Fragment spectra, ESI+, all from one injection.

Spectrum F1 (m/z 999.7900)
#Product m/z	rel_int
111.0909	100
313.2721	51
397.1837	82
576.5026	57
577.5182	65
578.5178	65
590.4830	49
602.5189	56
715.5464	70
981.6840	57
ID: Small ions: 111.0909 C6H11N2+. Eluted at 502 s. Energy setting: 35.

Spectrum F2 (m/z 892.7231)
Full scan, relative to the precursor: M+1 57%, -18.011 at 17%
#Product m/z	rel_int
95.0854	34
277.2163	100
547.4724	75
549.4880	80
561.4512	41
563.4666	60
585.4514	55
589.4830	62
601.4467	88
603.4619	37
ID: Small ions: 95.0854 C7H11+. Eluted at 486 s. Energy setting: 35.

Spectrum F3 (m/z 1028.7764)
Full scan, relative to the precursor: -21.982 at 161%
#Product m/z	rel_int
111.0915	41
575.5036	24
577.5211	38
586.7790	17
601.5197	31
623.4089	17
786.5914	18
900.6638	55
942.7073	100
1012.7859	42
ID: Small ions: 111.0915 C6H11N2+. Eluted at 484 s. Energy setting: 35.

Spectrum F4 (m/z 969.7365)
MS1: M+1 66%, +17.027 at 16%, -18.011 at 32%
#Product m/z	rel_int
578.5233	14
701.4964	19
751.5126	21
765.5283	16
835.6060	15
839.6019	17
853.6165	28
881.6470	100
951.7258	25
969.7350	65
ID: Mass differences fit H2O to 951.7258. Eluted at 501 s. Energy setting: 35.

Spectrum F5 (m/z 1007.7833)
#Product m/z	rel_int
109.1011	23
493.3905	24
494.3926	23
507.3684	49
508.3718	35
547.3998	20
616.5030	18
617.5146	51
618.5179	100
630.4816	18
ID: Small ions: 109.1011 C8H13+. Eluted at 491 s. Energy setting: 35.

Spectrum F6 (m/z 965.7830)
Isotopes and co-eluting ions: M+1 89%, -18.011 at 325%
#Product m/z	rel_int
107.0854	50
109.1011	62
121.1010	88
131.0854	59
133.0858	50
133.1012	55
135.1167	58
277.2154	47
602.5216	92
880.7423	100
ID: Small ions: 135.1167 C10H15+, 131.0854 C10H11+, 109.1011 C8H13+, 107.0854 C8H11+. Eluted at 488 s. Energy setting: 35.

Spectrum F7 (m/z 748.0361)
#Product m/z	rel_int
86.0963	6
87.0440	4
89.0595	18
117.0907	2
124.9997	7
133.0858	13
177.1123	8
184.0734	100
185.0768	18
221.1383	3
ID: Small ions: 89.0595 C4H9O2+, 86.0963 C5H12N+. Commonly read as 89.0595 (polyethylene glycol unit), though other structures fit. The spectrum may be mixed. Eluted at 479 s. Energy setting: 35.

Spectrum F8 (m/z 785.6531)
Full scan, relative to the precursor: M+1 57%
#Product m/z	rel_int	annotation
86.0963	6	C5H12N+
124.9998	6	C2H6O4P+
184.0734	100	C5H15NO4P+
785.6559	3	C45H90N2O6P+ precursor
ID: Ion C45H90N2O6P+, likely [M+H]+ of C45H89N2O6P; structure open. Class: Sphingolipids. Eluted at 504 s. Energy setting: 35.

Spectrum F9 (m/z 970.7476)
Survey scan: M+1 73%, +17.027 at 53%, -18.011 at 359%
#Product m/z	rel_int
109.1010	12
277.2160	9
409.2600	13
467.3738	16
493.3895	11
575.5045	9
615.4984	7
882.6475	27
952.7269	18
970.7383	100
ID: Small ions: 109.1010 C8H13+. Eluted at 486 s. Energy setting: 35.

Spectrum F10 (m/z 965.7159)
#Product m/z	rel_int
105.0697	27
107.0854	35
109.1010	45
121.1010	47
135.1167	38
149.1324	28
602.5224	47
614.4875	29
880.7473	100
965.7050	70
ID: Small ions: 149.1324 C11H17+, 135.1167 C10H15+, 109.1010 C8H13+, 107.0854 C8H11+, 105.0697 C8H9+. The spectrum may be mixed. Eluted at 498 s. Energy setting: 35.

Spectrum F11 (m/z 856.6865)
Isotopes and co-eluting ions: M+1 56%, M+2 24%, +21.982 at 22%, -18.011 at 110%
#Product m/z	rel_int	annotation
121.1011	26
227.1278	23	C12H19O4+
245.1384	54	C12H21O5+
301.1646	22	C15H25O6+
313.2739	33	C19H37O3+
339.2902	29	C21H39O3+
539.3945	100	C31H55O7+
557.4044	23	C31H57O8+
565.4102	91
577.5196	91	C37H69O4+
ID: Tentative composition C49H94NO10+. Eluted at 495 s. Energy setting: 35.

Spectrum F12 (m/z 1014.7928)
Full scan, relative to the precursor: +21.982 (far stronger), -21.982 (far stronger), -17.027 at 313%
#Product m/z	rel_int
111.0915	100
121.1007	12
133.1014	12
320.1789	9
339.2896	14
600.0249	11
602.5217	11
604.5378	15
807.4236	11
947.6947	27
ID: Small ions: 111.0915 C6H11N2+. Eluted at 509 s. Energy setting: 35.

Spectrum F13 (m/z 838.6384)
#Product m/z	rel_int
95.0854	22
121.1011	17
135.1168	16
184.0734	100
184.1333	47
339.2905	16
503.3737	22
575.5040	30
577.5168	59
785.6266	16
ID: Small ions: 135.1168 C10H15+, 95.0854 C7H11+. The spectrum may be mixed. Eluted at 482 s. Energy setting: 35.

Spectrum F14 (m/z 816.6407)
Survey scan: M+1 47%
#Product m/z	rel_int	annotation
89.0596	100	C4H9O2+
117.0906	18	C6H13O2+
133.0857	82
134.0892	29
177.1122	46	C8H17O4+
184.0734	20	C9H12O4+•
322.7156	18
533.6500	16
723.3655	17
800.6180	51
ID: Tentative composition C42H90NO13+. Eluted at 485 s. Energy setting: 35.
Candidates for C42H86O13 [M+NH4]+, with the chance of each: CCCCCCCCCCCCCCCCCCOCCOCCOCCOCCOCCOCCOCCOCCOCCOCCOCCOCCO, p=0.20; none of these, p=0.80

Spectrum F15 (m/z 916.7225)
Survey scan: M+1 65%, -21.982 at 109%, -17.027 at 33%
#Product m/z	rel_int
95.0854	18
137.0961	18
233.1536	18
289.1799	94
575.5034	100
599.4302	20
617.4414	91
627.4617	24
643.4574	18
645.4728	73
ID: Small ions: 137.0961 C9H13O+, 95.0854 C7H11+. Eluted at 501 s. Energy setting: 35.

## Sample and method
Organism: Homo sapiens
Instrument: Obitrap ID-X Tribrid
This injection: method: reversed-phase C18, positive ESI, lipidomics; time: 2-10 days (fresh, pre-placement); material: tibial bone; clinical group: deceased body donor; decomposition stage: Fresh
Data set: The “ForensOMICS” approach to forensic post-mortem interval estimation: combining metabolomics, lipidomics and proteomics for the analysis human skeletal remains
